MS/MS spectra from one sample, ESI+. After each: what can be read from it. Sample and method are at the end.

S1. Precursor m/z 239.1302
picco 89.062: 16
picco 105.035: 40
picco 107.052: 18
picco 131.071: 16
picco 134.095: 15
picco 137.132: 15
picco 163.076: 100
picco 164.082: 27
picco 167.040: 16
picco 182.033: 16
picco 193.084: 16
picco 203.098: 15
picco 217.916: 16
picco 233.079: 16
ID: Tentative composition C13H19O4+. Elutes at 77 s.

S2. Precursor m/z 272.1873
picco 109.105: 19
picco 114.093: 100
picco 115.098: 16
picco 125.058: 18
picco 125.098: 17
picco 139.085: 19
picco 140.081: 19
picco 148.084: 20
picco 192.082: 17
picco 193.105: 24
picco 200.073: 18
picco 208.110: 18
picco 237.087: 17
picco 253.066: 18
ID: Tentative composition C14H26NO4+. The call may need more than this one scan. Much of the strong signal is not assigned to this ion. Elutes at 77 s.

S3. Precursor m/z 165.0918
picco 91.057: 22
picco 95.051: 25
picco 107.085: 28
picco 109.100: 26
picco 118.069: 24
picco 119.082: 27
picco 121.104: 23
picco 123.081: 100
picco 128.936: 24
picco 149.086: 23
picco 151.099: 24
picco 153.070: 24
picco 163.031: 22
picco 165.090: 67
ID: Neutral losses: C2H2O to 123.081. Small ions: 121.104 C9H13+. Elutes at 77 s.

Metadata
Organism or sample type: Homo sapiens
Mass spectrometer: maXis
Preparation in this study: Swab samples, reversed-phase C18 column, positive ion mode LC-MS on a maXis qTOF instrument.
Method: C18 column, positive mode, maXis
Material: skin swab, navel
Project: Surferbiome Morocco
Repository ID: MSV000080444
